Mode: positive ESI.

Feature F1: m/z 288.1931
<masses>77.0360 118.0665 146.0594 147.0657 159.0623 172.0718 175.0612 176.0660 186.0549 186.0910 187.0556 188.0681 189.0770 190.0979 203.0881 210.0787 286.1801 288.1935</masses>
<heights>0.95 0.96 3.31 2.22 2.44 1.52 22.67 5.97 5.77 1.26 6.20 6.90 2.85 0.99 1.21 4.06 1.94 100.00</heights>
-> Ion formula C18H26NO2+; adduct and structure open. tR 10.5 min.

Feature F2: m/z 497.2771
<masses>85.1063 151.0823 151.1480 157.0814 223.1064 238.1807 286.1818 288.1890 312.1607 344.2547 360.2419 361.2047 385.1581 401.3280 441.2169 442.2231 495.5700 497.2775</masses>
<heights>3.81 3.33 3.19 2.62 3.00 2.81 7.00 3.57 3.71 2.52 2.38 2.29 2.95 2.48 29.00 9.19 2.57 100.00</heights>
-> [M+H]+ of C24H40N4O5S; best candidate, uncertain: Cc1c(C)c(S(=O)(=O)NC(N)=NCCCC(N)C(=O)OC(C)(C)C)c(C)c2c1OC(C)(C)CC2. This scan alone may not settle the call. Estimated probability 0.50. tR 10.1 min.
Fragment ions: 151.1480 C11H19+ | 223.1064 C11H15N2O3+ | 238.1807 C14H24NO2+ | 286.1818 C15H28NO2S+ | 312.1607 C16H26NO3S+ loss of C8H15N3O2 | 344.2547 C17H34N3O4+ loss of C7H7NOS | 401.3280 C24H41N4O+ loss of O4S | 441.2169 C20H33N4O5S+ loss of C4H8 | 497.2775 precursor
Ranked candidates for C24H40N4O5S [M+H]+: 50% Cc1c(C)c(S(=O)(=O)NC(N)=NCCCC(N)C(=O)OC(C)(C)C)c(C)c2c1OC(C)(C)CC2 | 4% Cc1c(C)c(S(=O)(=O)NC(N)=NCCCCNC(=O)OC(C)(C)C)c(C)c2c1OC(C)(C)CC2 | 46% something else

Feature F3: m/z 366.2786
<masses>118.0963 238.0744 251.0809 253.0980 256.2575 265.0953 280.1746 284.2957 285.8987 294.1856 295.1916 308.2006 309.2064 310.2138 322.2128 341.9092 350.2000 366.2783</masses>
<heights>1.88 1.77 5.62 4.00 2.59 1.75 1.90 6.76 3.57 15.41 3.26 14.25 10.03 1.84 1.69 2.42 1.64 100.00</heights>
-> Ion formula probably C25H36NO+. This scan alone may not settle the call. Estimated probability 0.71. tR 10.4 min.
Fragment ions: 294.1856 C20H24NO+ loss of C5H12 | 308.2006 C21H26NO+ loss of C4H10 | 309.2064 C21H27NO+• | 310.2138 C21H28NO+ loss of C4H8 | 366.2783 precursor

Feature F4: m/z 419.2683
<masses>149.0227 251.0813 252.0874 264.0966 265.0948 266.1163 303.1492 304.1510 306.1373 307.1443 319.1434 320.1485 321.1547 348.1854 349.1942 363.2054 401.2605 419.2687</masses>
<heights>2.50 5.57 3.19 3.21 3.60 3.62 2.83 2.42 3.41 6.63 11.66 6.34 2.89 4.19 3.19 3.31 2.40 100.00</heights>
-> Ion formula probably C27H35N2O2+. Estimated probability 0.78. tR 10.1 min.
Fragment ions: 251.0813 C15H11N2O2+ loss of C12H24 | 252.0874 C15H12N2O2+• | 265.0948 C16H13N2O2+ loss of C11H22 | 266.1163 C17H16NO2+ loss of C10H19N | 303.1492 C20H19N2O+ loss of C7H16O | 306.1373 C19H18N2O2+• | 307.1443 C19H19N2O2+ loss of C8H16 | 319.1434 C20H19N2O2+ loss of C7H16 | 363.2054 C23H27N2O2+ loss of C4H8 | 401.2605 C27H33N2O+ loss of H2O | 419.2687 precursor

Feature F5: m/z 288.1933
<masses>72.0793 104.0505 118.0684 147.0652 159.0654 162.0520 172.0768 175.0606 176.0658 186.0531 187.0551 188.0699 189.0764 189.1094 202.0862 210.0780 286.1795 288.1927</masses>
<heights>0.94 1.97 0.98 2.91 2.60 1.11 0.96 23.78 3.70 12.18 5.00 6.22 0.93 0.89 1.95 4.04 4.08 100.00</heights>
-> Ion formula C18H26NO2+; adduct and structure open. This scan alone may not settle the call. tR 10.5 min.

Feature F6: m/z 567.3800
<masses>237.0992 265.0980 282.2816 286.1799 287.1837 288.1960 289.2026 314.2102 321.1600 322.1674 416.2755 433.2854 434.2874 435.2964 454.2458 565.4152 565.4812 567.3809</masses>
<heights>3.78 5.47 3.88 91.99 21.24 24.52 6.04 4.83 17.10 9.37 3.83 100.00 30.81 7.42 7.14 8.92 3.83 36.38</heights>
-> C34H51N2O5+; most likely C34H50N2O5 as [M+H]+. No structure assigned. Estimated probability 0.78. tR 10.0 min.
Fragment ions: 265.0980 C16H13N2O2+ | 286.1799 C18H24NO2+ | 288.1960 C18H26NO2+ | 314.2102 C20H28NO2+ | 321.1600 C20H21N2O2+ | 567.3809 precursor

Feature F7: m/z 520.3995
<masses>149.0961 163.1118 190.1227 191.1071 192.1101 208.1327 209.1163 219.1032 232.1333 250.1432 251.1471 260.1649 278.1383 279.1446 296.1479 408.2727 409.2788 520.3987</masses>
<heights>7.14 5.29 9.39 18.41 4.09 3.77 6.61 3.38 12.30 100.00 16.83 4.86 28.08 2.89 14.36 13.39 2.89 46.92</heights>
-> Ion formula probably C28H58NO5S+. This scan alone may not settle the call. tR 10.2 min.

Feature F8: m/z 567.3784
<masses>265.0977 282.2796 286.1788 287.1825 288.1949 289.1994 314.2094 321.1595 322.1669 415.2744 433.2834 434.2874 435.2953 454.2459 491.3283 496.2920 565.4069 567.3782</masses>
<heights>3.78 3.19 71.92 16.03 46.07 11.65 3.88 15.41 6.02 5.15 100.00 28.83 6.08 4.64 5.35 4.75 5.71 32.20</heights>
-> C34H51N2O5+; most likely C34H50N2O5 as [M+H]+. No structure assigned. Estimated probability 0.79. tR 10.1 min.
Fragment ions: 286.1788 C18H24NO2+ | 288.1949 C18H26NO2+ | 321.1595 C20H21N2O2+ | 433.2834 C28H37N2O2+ loss of C6H14O3 | 491.3283 C31H43N2O3+ loss of C3H8O2 | 567.3782 precursor

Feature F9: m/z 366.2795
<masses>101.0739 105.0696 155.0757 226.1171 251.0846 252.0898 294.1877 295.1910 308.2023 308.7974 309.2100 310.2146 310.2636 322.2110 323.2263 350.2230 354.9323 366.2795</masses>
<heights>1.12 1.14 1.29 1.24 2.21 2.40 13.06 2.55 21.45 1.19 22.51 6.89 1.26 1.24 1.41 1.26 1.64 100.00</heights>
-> Ion formula probably C25H36NO+. This scan alone may not settle the call. Estimated probability 0.71. tR 10.3 min.
Fragment ions: 105.0696 C8H9+ | 308.2023 C21H26NO+ loss of C4H10 | 309.2100 C21H27NO+• | 366.2795 precursor

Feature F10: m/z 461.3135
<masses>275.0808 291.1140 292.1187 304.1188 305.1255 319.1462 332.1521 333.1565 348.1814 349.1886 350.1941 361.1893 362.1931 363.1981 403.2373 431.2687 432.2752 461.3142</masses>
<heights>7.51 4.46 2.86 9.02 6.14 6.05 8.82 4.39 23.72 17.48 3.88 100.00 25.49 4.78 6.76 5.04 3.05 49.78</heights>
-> C30H41N2O2+; most likely C30H40N2O2 as [M+H]+. No structure assigned. Estimated probability 0.80. tR 10.1 min.
Fragment ions: 291.1140 C18H15N2O2+ loss of C12H26 | 305.1255 C19H17N2O2+ loss of C11H24 | 348.1814 C22H24N2O2+• | 349.1886 C22H25N2O2+ loss of C8H16 | 361.1893 C23H25N2O2+ loss of C7H16 | 403.2373 C26H31N2O2+ loss of C4H10 | 431.2687 C28H35N2O2+ loss of C2H6 | 461.3142 precursor

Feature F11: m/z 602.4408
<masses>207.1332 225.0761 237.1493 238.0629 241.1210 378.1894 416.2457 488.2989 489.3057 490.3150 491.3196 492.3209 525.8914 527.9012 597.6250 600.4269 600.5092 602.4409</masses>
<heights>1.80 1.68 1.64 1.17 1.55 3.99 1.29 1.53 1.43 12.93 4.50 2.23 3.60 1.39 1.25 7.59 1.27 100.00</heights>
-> Ion formula probably C34H61NNaO6+. This scan alone may not settle the call. Estimated probability 0.68. tR 10.3 min.
Fragment ions: 225.0761 C11H13O5+ | 237.1493 C14H21O3+ | 378.1894 C18H29NNaO6+ | 488.2989 C26H43NNaO6+ loss of C8H18 | 489.3057 C26H44NNaO6+• | 490.3150 C26H45NNaO6+ loss of C8H16 | 602.4409 precursor

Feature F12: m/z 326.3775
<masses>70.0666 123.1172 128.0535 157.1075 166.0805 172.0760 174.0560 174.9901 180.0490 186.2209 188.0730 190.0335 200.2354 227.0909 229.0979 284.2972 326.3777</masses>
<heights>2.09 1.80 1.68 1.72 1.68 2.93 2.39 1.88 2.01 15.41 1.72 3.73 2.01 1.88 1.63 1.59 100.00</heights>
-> Tentatively Didecyl-dimethylammonium, CCCCCCCCCC[N+](C)(C)CCCCCCCCCC or a related isomer (C22H48N, [M]+). tR 10.6 min.

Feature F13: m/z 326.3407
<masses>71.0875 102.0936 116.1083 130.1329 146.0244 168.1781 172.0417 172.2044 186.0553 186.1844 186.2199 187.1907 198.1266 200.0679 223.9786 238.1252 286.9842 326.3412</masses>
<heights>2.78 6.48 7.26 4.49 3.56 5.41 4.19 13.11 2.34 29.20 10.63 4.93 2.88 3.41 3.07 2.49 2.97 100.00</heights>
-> Likely N-decylundecanamide, CCCCCCCCCCNC(=O)CCCCCCCCCC or a close isomer (C21H43NO, [M+H]+). Estimated probability 0.70. tR 10.1 min.
Fragment ions: 172.2044 C11H26N+ loss of C10H18O | 186.1844 C11H24NO+ loss of C10H20 | 186.2199 C12H28N+ loss of C9H16O | 326.3412 precursor
Ranked candidates for C21H43NO [M+H]+: 70% N-decylundecanamide, CCCCCCCCCCNC(=O)CCCCCCCCCC | 30% something else

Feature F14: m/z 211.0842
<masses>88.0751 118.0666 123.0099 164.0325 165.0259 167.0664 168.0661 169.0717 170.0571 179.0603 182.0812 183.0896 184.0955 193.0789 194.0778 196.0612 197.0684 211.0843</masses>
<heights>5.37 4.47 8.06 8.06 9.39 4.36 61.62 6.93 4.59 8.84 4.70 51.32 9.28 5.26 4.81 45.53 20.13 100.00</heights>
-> Ion formula probably C13H11N2O+. This spectrum alone may not be enough to confirm it. tR 10.5 min.

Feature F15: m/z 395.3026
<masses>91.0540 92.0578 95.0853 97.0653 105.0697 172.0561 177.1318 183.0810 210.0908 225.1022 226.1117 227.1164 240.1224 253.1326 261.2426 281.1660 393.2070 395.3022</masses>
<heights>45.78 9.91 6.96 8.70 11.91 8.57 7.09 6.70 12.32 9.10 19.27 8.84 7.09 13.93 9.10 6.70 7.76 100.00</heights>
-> Fragments with one fitting formula: 105.0697 C8H9+, 97.0653 C6H9O+, 95.0853 C7H11+, 91.0540 C7H7+. Often a marker: 91.0540 (benzyl or tropylium); isomers are possible. tR 10.5 min.

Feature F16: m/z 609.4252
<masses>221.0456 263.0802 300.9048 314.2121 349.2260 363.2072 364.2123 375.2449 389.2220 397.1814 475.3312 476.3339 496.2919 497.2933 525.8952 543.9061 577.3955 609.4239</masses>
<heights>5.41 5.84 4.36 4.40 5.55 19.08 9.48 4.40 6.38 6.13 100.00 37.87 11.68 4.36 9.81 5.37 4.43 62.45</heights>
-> C37H57N2O5+; most likely C37H56N2O5 as [M+H]+. No structure assigned. Estimated probability 0.89. tR 10.6 min.
Fragment ions: 221.0456 C11H9O5+ | 263.0802 C16H11N2O2+ | 314.2121 C20H28NO2+ | 349.2260 C23H29N2O+ | 363.2072 C23H27N2O2+ | 375.2449 C25H31N2O+ | 496.2919 C29H40N2O5+• | 577.3955 C36H53N2O4+ loss of CH4O | 609.4239 precursor

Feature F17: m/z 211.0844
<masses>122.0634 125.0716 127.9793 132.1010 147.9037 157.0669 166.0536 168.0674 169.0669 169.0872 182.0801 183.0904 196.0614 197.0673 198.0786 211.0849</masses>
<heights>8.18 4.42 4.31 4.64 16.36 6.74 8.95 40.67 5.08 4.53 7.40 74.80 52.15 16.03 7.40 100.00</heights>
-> Likely Pyocyanin, C[n+]1c2ccccc2nc2c([O-])cccc21 (C13H10N2O, [M+H]+). Estimated probability 0.87. tR 10.5 min.
Fragment ions: 168.0674 C11H8N2+• | 183.0904 C12H11N2+ loss of CO | 196.0614 C12H8N2O+• | 211.0849 precursor
Ranked candidates for C13H10N2O [M+H]+: 87% Pyocyanin, C[n+]1c2ccccc2nc2c([O-])cccc21 | 13% something else

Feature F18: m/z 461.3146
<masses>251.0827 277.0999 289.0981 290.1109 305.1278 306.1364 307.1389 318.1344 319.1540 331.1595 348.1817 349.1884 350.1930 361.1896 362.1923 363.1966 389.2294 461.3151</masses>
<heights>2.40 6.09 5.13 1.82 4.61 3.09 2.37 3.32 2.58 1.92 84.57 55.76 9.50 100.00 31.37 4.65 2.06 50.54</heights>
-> C30H41N2O2+; most likely C30H40N2O2 as [M+H]+. No structure assigned. Estimated probability 0.83. tR 10.4 min.
Fragment ions: 305.1278 C19H17N2O2+ loss of C11H24 | 348.1817 C22H24N2O2+• | 349.1884 C22H25N2O2+ loss of C8H16 | 361.1896 C23H25N2O2+ loss of C7H16 | 461.3151 precursor

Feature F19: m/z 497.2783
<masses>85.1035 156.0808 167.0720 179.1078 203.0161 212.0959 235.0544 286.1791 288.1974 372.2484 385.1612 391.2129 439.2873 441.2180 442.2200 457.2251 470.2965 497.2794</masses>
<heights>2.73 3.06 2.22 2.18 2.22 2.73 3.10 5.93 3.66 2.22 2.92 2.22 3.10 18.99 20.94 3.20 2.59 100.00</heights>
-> [M+H]+ of C24H40N4O5S; best candidate, uncertain: Cc1c(C)c(S(=O)(=O)NC(N)=NCCCC(N)C(=O)OC(C)(C)C)c(C)c2c1OC(C)(C)CC2. This scan alone may not settle the call. Estimated probability 0.51. tR 10.1 min.
Fragment ions: 156.0808 C11H10N+ | 203.0161 C11H7O2S+ | 212.0959 C7H18NO4S+ | 286.1791 C18H24NO2+ | 288.1974 C15H30NO2S+ | 439.2873 C22H39N4O5+ loss of C2H2S | 441.2180 C20H33N4O5S+ loss of C4H8 | 442.2200 C20H34N4O5S+• | 497.2794 precursor
Ranked candidates for C24H40N4O5S [M+H]+: 51% Cc1c(C)c(S(=O)(=O)NC(N)=NCCCC(N)C(=O)OC(C)(C)C)c(C)c2c1OC(C)(C)CC2 | 4% Cc1c(C)c(S(=O)(=O)NC(N)=NCCCCNC(=O)OC(C)(C)C)c(C)c2c1OC(C)(C)CC2 | 45% something else

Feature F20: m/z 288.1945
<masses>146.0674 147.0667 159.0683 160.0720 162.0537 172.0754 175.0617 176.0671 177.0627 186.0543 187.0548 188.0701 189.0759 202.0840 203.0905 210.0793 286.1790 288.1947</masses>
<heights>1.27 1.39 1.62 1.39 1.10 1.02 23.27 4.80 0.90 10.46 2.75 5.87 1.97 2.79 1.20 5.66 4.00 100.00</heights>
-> Ion formula C18H26NO2+; adduct and structure open. tR 10.2 min.

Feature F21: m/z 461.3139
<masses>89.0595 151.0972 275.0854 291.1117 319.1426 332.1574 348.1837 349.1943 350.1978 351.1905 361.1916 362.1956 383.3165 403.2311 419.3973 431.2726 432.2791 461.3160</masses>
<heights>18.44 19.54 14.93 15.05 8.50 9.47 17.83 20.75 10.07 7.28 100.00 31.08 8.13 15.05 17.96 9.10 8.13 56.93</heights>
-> C30H41N2O2+; most likely C30H40N2O2 as [M+H]+. No structure assigned. This scan alone may not settle the call. Estimated probability 0.77. tR 10.2 min.
Fragment ions: 291.1117 C18H15N2O2+ loss of C12H26 | 319.1426 C20H19N2O2+ loss of C10H22 | 348.1837 C22H24N2O2+• | 361.1916 C23H25N2O2+ loss of C7H16 | 461.3160 precursor

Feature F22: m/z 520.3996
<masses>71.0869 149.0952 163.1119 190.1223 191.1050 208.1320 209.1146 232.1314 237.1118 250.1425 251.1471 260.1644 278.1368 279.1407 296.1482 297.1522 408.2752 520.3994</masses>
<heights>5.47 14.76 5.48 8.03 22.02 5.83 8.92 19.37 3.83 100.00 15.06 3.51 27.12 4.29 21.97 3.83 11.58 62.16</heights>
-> Ion formula probably C28H58NO5S+. This scan alone may not settle the call. tR 10.2 min.

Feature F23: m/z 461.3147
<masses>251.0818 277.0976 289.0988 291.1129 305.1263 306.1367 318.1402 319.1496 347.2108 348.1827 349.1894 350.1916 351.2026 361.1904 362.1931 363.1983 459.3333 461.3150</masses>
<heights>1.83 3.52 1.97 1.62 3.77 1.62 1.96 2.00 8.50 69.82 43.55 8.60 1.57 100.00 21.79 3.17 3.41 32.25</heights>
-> C30H41N2O2+; most likely C30H40N2O2 as [M+H]+. No structure assigned. Estimated probability 0.83. tR 10.4 min.
Fragment ions: 347.2108 C23H27N2O+ loss of C7H14O | 348.1827 C22H24N2O2+• | 349.1894 C22H25N2O2+ loss of C8H16 | 361.1904 C23H25N2O2+ loss of C7H16 | 461.3150 precursor

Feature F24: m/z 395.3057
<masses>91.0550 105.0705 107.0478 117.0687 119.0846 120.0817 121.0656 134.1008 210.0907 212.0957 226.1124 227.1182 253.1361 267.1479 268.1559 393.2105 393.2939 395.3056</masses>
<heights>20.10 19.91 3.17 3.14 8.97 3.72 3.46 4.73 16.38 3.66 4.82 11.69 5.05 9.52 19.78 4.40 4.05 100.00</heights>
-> Fragments with one fitting formula: 121.0656 C8H9O+, 120.0817 C8H10N+, 105.0705 C8H9+, 91.0550 C7H7+. Often a marker: 120.0817 (phenylalanine immonium), 91.0550 (benzyl or tropylium); isomers are possible. Tentative formulas, best first: C26H39N2O+, score 0.12. tR 10.2 min.

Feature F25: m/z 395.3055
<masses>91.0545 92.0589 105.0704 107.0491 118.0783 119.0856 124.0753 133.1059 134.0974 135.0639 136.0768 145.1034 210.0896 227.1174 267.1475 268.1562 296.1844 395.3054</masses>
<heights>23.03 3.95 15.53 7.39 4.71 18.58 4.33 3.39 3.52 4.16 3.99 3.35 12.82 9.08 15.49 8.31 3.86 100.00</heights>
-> Fragments with one fitting formula: 119.0856 C9H11+, 105.0704 C8H9+, 91.0545 C7H7+. Often a marker: 91.0545 (benzyl or tropylium); isomers are possible. Tentative formulas, best first: C26H39N2O+, score 0.16. tR 10.3 min.

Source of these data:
Organism or sample type: Pseudomonas aeruginosa
MS platform: impact
Porcine gastric mucin % w/v: 0.5
Medium: SCFM3 artificial sputum medium
Strain: PAO1
Time: 72 h
Setting: static 24-well plate, 37 C
Title: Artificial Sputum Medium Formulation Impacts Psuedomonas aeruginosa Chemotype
Tags: artificial sputum medium, ASM, Biofilm
